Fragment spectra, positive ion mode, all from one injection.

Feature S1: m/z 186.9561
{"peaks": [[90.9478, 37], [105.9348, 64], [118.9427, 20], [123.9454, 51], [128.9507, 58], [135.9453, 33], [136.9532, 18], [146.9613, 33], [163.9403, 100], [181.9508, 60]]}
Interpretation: Reads as inorganic or metal-containing ion. RT 1.5 min.

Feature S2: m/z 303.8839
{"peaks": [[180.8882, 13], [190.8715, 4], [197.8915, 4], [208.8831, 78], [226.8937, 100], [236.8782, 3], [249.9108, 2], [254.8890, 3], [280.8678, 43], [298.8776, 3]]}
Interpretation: Reads as inorganic or metal-containing ion. RT 1.5 min.

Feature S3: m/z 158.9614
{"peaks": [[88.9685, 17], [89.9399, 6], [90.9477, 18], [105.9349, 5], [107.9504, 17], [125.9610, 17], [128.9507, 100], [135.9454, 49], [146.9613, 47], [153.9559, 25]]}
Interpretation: Reads as inorganic or metal-containing ion. RT 1.5 min.

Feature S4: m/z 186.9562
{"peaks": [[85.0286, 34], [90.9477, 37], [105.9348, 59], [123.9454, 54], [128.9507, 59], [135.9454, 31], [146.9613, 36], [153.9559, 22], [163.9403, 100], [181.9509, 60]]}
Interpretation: Reads as inorganic or metal-containing ion. RT 1.6 min.

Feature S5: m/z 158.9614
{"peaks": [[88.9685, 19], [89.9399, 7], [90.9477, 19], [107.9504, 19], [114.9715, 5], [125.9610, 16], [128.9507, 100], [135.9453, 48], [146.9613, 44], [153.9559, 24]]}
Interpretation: Reads as inorganic or metal-containing ion. RT 1.6 min.

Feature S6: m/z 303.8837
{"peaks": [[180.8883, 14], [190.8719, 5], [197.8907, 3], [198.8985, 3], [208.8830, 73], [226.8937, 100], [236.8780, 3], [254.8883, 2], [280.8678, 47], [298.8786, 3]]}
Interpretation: Reads as inorganic or metal-containing ion. RT 1.7 min.

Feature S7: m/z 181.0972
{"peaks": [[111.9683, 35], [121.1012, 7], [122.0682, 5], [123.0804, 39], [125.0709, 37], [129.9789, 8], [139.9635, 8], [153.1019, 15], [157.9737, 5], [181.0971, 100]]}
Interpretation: Best ion formula, uncertain: C9H13N2O2+. Possibly formed in the source. RT 1.7 min.
Annotated peaks: 181.0971 C9H13N2O2+ precursor; 153.1019 C8H13N2O+ loss of CO; 125.0709 C6H9N2O+ loss of C3H4O; 123.0804 C8H11O+ loss of CH2N2O

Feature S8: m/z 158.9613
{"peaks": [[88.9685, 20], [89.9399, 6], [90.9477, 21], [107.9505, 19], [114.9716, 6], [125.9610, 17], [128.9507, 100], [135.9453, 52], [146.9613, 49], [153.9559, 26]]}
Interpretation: Reads as inorganic or metal-containing ion. RT 1.7 min.

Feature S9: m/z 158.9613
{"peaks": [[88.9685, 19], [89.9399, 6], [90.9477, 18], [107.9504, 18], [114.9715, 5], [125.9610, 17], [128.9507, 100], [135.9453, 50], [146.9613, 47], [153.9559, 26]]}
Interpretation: Reads as inorganic or metal-containing ion. RT 1.9 min.

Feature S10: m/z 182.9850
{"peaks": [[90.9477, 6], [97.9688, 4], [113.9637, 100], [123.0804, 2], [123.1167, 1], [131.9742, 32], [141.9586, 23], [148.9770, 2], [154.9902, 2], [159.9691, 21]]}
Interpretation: Reads as inorganic or metal-containing ion. RT 2.6 min.

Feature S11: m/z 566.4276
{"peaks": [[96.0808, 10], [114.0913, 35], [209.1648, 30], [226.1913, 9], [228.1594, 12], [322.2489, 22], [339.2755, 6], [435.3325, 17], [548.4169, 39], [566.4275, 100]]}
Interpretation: [M+H]+ of C30H55N5O5; best candidate, uncertain: O=C1CCCCCNC(=O)CCCCCNC(=O)CCCCCNC(=O)CCCCCNC(=O)CCCCCN1. RT 2.7 min.
Structure candidates for C30H55N5O5 [M+H]+, most likely first: O=C1CCCCCNC(=O)CCCCCNC(=O)CCCCCNC(=O)CCCCCNC(=O)CCCCCN1: 0.58; none of these: 0.42
Annotated peaks: 566.4275 C30H56N5O5+ precursor; 548.4169 C30H54N5O4+ loss of H2O; 435.3325 C24H43N4O3+; 339.2755 C18H35N4O2+; 322.2489 C18H32N3O2+; 228.1594 C12H22NO3+; 226.1913 C12H24N3O+; 209.1648 C12H21N2O+; 114.0913 C6H12NO+; 96.0808 C6H10N+

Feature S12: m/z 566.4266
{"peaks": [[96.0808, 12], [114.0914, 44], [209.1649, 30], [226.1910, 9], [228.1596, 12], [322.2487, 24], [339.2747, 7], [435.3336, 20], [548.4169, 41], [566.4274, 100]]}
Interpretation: [M+H]+ of C30H55N5O5; best candidate, uncertain: O=C1CCCCCNC(=O)CCCCCNC(=O)CCCCCNC(=O)CCCCCNC(=O)CCCCCN1. RT 2.8 min.
Structure candidates for C30H55N5O5 [M+H]+, most likely first: O=C1CCCCCNC(=O)CCCCCNC(=O)CCCCCNC(=O)CCCCCNC(=O)CCCCCN1: 0.58; none of these: 0.42
Annotated peaks: 566.4274 C30H56N5O5+ precursor; 548.4169 C30H54N5O4+ loss of H2O; 435.3336 C24H43N4O3+; 339.2747 C18H35N4O2+; 322.2487 C18H32N3O2+; 228.1596 C12H22NO3+; 226.1910 C12H24N3O+; 209.1649 C12H21N2O+; 114.0914 C6H12NO+; 96.0808 C6H10N+

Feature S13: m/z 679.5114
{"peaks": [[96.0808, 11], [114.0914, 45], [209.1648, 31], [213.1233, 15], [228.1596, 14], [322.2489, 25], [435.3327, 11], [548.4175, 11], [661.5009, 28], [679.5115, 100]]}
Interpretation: Best ion formula, uncertain: C36H67N6O6+. A better scan would help confirm this. RT 2.8 min.
Annotated peaks: 679.5115 C36H67N6O6+ precursor; 661.5009 C36H65N6O5+ loss of H2O; 548.4175 C30H54N5O4+; 435.3327 C24H43N4O3+; 322.2489 C18H32N3O2+; 228.1596 C12H22NO3+; 213.1233 C10H17N2O3+; 209.1648 C12H21N2O+; 114.0914 C6H12NO+; 96.0808 C6H10N+

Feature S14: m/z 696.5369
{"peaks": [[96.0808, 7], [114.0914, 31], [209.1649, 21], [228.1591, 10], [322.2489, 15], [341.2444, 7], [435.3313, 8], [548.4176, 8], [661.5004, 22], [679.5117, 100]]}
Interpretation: [M+NH4]+ of C36H66N6O6; best candidate, uncertain: O=C1CCCCCNC(=O)CCCCCNC(=O)CCCCCNC(=O)CCCCCNC(=O)CCCCCNC(=O)CCCCCN1. RT 2.8 min.
Structure candidates for C36H66N6O6 [M+NH4]+, most likely first: O=C1CCCCCNC(=O)CCCCCNC(=O)CCCCCNC(=O)CCCCCNC(=O)CCCCCNC(=O)CCCCCN1: 0.58; none of these: 0.42
Annotated peaks: 679.5117 C36H67N6O6+ loss of NH3; 661.5004 C36H65N6O5+ loss of H2O + NH3; 548.4176 C30H54N5O4+; 322.2489 C18H32N3O2+; 228.1591 C12H22NO3+; 209.1649 C12H21N2O+; 114.0914 C6H12NO+; 96.0808 C6H10N+

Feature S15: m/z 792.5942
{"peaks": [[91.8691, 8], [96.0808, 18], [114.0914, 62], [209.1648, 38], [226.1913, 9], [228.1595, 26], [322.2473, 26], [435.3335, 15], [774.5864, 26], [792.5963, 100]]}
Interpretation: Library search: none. No confident formula. Low-mass fragments fit 114.0914 C6H12NO+, 96.0808 C6H10N+. RT 3.0 min.

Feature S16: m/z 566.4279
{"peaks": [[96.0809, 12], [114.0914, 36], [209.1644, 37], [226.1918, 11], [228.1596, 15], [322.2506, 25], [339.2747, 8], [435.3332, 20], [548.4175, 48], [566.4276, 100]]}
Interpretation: [M+H]+ of C30H55N5O5; best candidate, uncertain: O=C1CCCCCNC(=O)CCCCCNC(=O)CCCCCNC(=O)CCCCCNC(=O)CCCCCN1. RT 3.0 min.
Structure candidates for C30H55N5O5 [M+H]+, most likely first: O=C1CCCCCNC(=O)CCCCCNC(=O)CCCCCNC(=O)CCCCCNC(=O)CCCCCN1: 0.57; none of these: 0.43
Annotated peaks: 566.4276 C30H56N5O5+ precursor; 548.4175 C30H54N5O4+ loss of H2O; 435.3332 C24H43N4O3+; 339.2747 C18H35N4O2+; 322.2506 C20H34O3+•; 228.1596 C12H22NO3+; 226.1918 C12H24N3O+; 209.1644 C12H21N2O+; 114.0914 C6H12NO+; 96.0809 C6H10N+

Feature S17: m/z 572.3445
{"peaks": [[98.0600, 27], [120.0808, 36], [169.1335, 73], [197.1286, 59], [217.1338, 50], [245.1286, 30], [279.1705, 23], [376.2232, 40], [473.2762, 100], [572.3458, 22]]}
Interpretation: [M+H]+ of C30H45N5O6; a weak lead is CC(C)CC(NC(=O)C(Cc1ccccc1)NC(=O)C1CCCN1C(=O)C1CCCN1C(=O)C(N)C(C)C)C(=O)O or something close to it. Class: Polypeptides. RT 3.0 min.
Structure candidates for C30H45N5O6 [M+H]+, most likely first: CC(C)CC(NC(=O)C(Cc1ccccc1)NC(=O)C1CCCN1C(=O)C1CCCN1C(=O)C(N)C(C)C)C(=O)O: 0.57; CCC(C)C(NC(=O)C(Cc1ccccc1)NC(=O)C1CCCN1C(=O)C1CCCN1C(=O)C(N)C(C)C)C(=O)O (in silico): 0.05; none of these: 0.38
Annotated peaks: 572.3458 C30H46N5O6+ precursor; 473.2762 C25H37N4O5+ loss of C5H9NO; 376.2232 C20H30N3O4+; 279.1705 C15H23N2O3+; 245.1286 C14H17N2O2+; 217.1338 C13H17N2O+; 197.1286 C10H17N2O2+; 169.1335 C9H17N2O+; 120.0808 C8H10N+; 98.0600 C5H8NO+

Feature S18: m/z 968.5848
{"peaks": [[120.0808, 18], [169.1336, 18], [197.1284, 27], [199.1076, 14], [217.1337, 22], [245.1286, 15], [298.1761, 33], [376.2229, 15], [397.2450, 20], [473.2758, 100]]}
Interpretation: [M+H]+ of C49H77N9O11; a weak lead is CC(C)CC(NC(=O)C(Cc1ccccc1)NC(=O)C1CCCN1C(=O)C1CCCN1C(=O)C(NC(=O)C(NC(=O)C(NC(=O)C1CCCN1C(=O)C(N)C(C)O)C(C)C)C(C)C)C(C)C)C(=O)O or something close to it. Class: Polypeptides. RT 3.4 min.
Structure candidates for C49H77N9O11 [M+H]+, most likely first: CC(C)CC(NC(=O)C(Cc1ccccc1)NC(=O)C1CCCN1C(=O)C1CCCN1C(=O)C(NC(=O)C(NC(=O)C(NC(=O)C1CCCN1C(=O)C(N)C(C)O)C(C)C)C(C)C)C(C)C)C(=O)O: 0.29; none of these: 0.71
Annotated peaks: 376.2229 C20H30N3O4+; 298.1761 C14H24N3O4+; 245.1286 C14H17N2O2+; 217.1337 C13H17N2O+; 199.1076 C9H15N2O3+; 197.1284 C10H17N2O2+; 169.1336 C9H17N2O+; 120.0808 C8H10N+

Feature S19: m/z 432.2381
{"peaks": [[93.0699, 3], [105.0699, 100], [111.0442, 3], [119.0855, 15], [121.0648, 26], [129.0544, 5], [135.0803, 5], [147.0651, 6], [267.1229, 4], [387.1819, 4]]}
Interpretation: Best ion formula, uncertain: C24H34NO6+. RT 5.0 min.
Annotated peaks: 147.0651 C6H11O4+; 135.0803 C9H11O+; 129.0544 C6H9O3+; 121.0648 C8H9O+; 119.0855 C9H11+; 105.0699 C8H9+

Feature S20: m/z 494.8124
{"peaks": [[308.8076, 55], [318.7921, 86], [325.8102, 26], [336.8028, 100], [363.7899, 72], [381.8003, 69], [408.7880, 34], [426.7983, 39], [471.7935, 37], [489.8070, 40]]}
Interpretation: Reads as inorganic or metal-containing ion. RT 5.1 min.

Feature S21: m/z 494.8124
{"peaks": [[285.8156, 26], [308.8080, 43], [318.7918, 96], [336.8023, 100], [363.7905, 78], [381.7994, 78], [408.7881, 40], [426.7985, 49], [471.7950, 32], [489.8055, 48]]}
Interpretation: Reads as inorganic or metal-containing ion. RT 5.2 min.

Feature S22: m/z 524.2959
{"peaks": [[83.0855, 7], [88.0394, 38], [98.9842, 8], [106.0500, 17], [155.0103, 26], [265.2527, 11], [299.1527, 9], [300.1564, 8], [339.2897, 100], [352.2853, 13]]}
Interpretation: A weak lead: LPS 18:1, C24H46NO9P, [M+H]+. RT 5.2 min.
Annotated peaks: 352.2853 C21H38NO3+; 339.2897 C21H39O3+; 300.1564 C11H27NO6P+; 265.2527 C18H33O+; 155.0103 C3H8O5P+; 106.0500 C3H8NO3+; 98.9842 H4O4P+; 88.0394 C3H6NO2+; 83.0855 C6H11+

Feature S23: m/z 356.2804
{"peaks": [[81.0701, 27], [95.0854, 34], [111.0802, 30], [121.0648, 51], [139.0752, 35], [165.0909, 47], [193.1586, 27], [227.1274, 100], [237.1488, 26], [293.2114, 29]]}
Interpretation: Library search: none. Formula candidates: C20H38NO4+ 0.71. If C20H38NO4+: main product ions: 293.2114 C18H29O3+, 227.1274 C12H19O4+, 193.1586 C13H21O+, 165.0909 C10H13O2+, 139.0752 C8H11O2+, 121.0648 C8H9O+, 111.0802 C7H11O+, 95.0854 C7H11+, 81.0701 C6H9+. RT 5.2 min.

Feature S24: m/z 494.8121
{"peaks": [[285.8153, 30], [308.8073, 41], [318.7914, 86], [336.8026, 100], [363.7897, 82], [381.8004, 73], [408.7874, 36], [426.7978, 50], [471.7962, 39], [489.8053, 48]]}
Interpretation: Reads as inorganic or metal-containing ion. RT 5.4 min.

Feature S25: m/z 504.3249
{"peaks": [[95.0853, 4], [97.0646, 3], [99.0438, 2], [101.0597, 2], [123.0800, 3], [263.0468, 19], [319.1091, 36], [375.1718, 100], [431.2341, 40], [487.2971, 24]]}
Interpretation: [M+NH4]+ of C29H43O4P; best candidate, uncertain: CC(C)(C)c1cc2c(c(C(C)(C)C)c1)OP(=O)(O)Oc1c(cc(C(C)(C)C)cc1C(C)(C)C)C2. RT 6.0 min.
Structure candidates for C29H43O4P [M+NH4]+, most likely first: CC(C)(C)c1cc2c(c(C(C)(C)C)c1)OP(=O)(O)Oc1c(cc(C(C)(C)C)cc1C(C)(C)C)C2: 0.63; none of these: 0.37
Annotated peaks: 487.2971 C29H44O4P+ loss of NH3; 431.2341 C25H36O4P+ loss of C4H11N; 375.1718 C21H28O4P+; 319.1091 C17H20O4P+; 263.0468 C13H12O4P+

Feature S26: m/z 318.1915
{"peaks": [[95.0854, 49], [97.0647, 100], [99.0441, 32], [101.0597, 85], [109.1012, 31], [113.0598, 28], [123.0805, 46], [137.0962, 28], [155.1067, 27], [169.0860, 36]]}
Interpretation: C15H28NO6+; most likely C15H24O6 as [M+NH4]+. No structure assigned. RT 6.2 min.
Structure candidates for C15H24O6 [M+NH4]+, most likely first: CC=COC1C(C2COC(C)(C)O2)OC2OC(C)(C)OC21: 0.11; none of these: 0.89
Annotated peaks: 169.0860 C9H13O3+; 155.1067 C9H15O2+; 137.0962 C9H13O+; 123.0805 C8H11O+; 113.0598 C6H9O2+; 109.1012 C8H13+; 101.0597 C5H9O2+; 99.0441 C5H7O2+; 97.0647 C6H9O+; 95.0854 C7H11+

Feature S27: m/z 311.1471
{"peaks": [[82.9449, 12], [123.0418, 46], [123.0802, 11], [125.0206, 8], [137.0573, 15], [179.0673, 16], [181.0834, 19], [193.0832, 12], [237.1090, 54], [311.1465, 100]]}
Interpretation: C14H24NaO6+; most likely C14H24O6 as [M+Na]+. No structure assigned. RT 6.4 min.
Annotated peaks: 311.1465 C14H24NaO6+ precursor; 237.1090 C11H18NaO4+ loss of C3H6O2; 193.0832 C9H14NaO3+; 181.0834 C8H14NaO3+; 179.0673 C8H12NaO3+; 137.0573 C6H10NaO2+; 125.0206 C4H6NaO3+; 123.0802 C8H11O+; 123.0418 C5H8NaO2+

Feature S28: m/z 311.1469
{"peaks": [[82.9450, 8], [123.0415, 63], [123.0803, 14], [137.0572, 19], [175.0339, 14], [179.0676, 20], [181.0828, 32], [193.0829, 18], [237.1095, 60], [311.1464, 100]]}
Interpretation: C14H24NaO6+; most likely C14H24O6 as [M+Na]+. No structure assigned. RT 6.6 min.
Annotated peaks: 311.1464 C14H24NaO6+ precursor; 237.1095 C11H18NaO4+ loss of C3H6O2; 193.0829 C9H14NaO3+; 181.0828 C8H14NaO3+; 179.0676 C8H12NaO3+; 137.0572 C6H10NaO2+; 123.0803 C8H11O+; 123.0415 C5H8NaO2+

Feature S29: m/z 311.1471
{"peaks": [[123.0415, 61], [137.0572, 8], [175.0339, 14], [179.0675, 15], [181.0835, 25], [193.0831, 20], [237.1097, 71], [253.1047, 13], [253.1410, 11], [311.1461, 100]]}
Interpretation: C14H24NaO6+; most likely C14H24O6 as [M+Na]+. No structure assigned. RT 6.7 min.
Annotated peaks: 311.1461 C14H24NaO6+ precursor; 253.1410 C12H22NaO4+ loss of C2H2O2; 253.1047 C11H18NaO5+ loss of C3H6O; 237.1097 C11H18NaO4+ loss of C3H6O2; 193.0831 C9H14NaO3+; 181.0835 C8H14NaO3+; 179.0675 C8H12NaO3+; 137.0572 C6H10NaO2+; 123.0415 C5H8NaO2+

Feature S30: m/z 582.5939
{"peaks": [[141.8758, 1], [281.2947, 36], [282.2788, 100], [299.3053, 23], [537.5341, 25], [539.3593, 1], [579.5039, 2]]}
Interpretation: [M+NH4]+ of C36H72N2O2; a weak lead is N-[2-(hexadecanoylamino)ethyl]octadecanamide, CCCCCCCCCCCCCCCCCC(=O)NCCNC(=O)CCCCCCCCCCCCCCC or something close to it. RT 6.8 min.
Structure candidates for C36H72N2O2 [M+NH4]+, most likely first: N-[2-(hexadecanoylamino)ethyl]octadecanamide, CCCCCCCCCCCCCCCCCC(=O)NCCNC(=O)CCCCCCCCCCCCCCC: 0.65; none of these: 0.35
Annotated peaks: 537.5341 C34H69N2O2+ loss of C2H7N; 299.3053 C18H39N2O+; 282.2788 C18H36NO+; 281.2947 C18H37N2+

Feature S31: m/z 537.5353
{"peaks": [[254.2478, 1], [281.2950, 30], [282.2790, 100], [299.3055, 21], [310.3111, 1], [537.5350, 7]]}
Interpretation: Likely N-[2-(hexadecanoylamino)ethyl]hexadecanamide, CCCCCCCCCCCCCCCC(=O)NCCNC(=O)CCCCCCCCCCCCCCC or a close isomer (C34H68N2O2, [M+H]+). Class: Fatty Acyls. RT 6.8 min.
Structure candidates for C34H68N2O2 [M+H]+, most likely first: N-[2-(hexadecanoylamino)ethyl]hexadecanamide, CCCCCCCCCCCCCCCC(=O)NCCNC(=O)CCCCCCCCCCCCCCC: 0.73; 2-hexyl-N-[2-(2-hexyldecanoylamino)ethyl]decanamide, CCCCCCCCC(CCCCCC)C(=O)NCCNC(=O)C(CCCCCC)CCCCCCCC: 0.04; none of these: 0.23
Annotated peaks: 537.5350 C34H69N2O2+ precursor; 299.3055 C18H39N2O+; 282.2790 C18H36NO+; 281.2950 C18H37N2+

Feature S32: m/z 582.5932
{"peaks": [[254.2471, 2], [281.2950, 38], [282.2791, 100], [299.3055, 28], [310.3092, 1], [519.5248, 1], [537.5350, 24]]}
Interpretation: [M+NH4]+ of C36H72N2O2; a weak lead is N-[2-(hexadecanoylamino)ethyl]octadecanamide, CCCCCCCCCCCCCCCCCC(=O)NCCNC(=O)CCCCCCCCCCCCCCC or something close to it. RT 6.9 min.
Structure candidates for C36H72N2O2 [M+NH4]+, most likely first: N-[2-(hexadecanoylamino)ethyl]octadecanamide, CCCCCCCCCCCCCCCCCC(=O)NCCNC(=O)CCCCCCCCCCCCCCC: 0.65; none of these: 0.35
Annotated peaks: 537.5350 C34H69N2O2+ loss of C2H7N; 299.3055 C18H39N2O+; 282.2791 C18H36NO+; 281.2950 C18H37N2+

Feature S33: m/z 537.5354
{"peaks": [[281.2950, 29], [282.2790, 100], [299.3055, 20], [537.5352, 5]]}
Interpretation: Likely N-[2-(hexadecanoylamino)ethyl]hexadecanamide, CCCCCCCCCCCCCCCC(=O)NCCNC(=O)CCCCCCCCCCCCCCC or a close isomer (C34H68N2O2, [M+H]+). Class: Fatty Acyls. RT 7.0 min.
Structure candidates for C34H68N2O2 [M+H]+, most likely first: N-[2-(hexadecanoylamino)ethyl]hexadecanamide, CCCCCCCCCCCCCCCC(=O)NCCNC(=O)CCCCCCCCCCCCCCC: 0.73; 2-hexyl-N-[2-(2-hexyldecanoylamino)ethyl]decanamide, CCCCCCCCC(CCCCCC)C(=O)NCCNC(=O)C(CCCCCC)CCCCCCCC: 0.04; none of these: 0.23
Annotated peaks: 537.5352 C34H69N2O2+ precursor; 299.3055 C18H39N2O+; 282.2790 C18H36NO+; 281.2950 C18H37N2+

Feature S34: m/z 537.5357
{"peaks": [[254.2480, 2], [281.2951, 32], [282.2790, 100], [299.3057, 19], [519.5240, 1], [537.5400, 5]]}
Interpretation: Likely N-[2-(hexadecanoylamino)ethyl]hexadecanamide, CCCCCCCCCCCCCCCC(=O)NCCNC(=O)CCCCCCCCCCCCCCC or a close isomer (C34H68N2O2, [M+H]+). Class: Fatty Acyls. RT 7.1 min.
Structure candidates for C34H68N2O2 [M+H]+, most likely first: N-[2-(hexadecanoylamino)ethyl]hexadecanamide, CCCCCCCCCCCCCCCC(=O)NCCNC(=O)CCCCCCCCCCCCCCC: 0.73; 2-hexyl-N-[2-(2-hexyldecanoylamino)ethyl]decanamide, CCCCCCCCC(CCCCCC)C(=O)NCCNC(=O)C(CCCCCC)CCCCCCCC: 0.04; none of these: 0.23
Annotated peaks: 537.5400 C34H69N2O2+ precursor; 299.3057 C18H39N2O+; 282.2790 C18H36NO+; 281.2951 C18H37N2+

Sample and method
Species: Pseudomonas psychrophila
Acquired on: Q Exactive
Preparation in this study: Bacterial SPE extracts; C18 reversed-phase UHPLC, Thermo Q Exactive, positive polarity LC-MS/MS.
Treatment: 3 mM iron added
Method: C18 RP, positive, Q Exactive
Dose: 3 mM
Dataset: Pseudomonas psychrophila strain JB418 W and M
Repository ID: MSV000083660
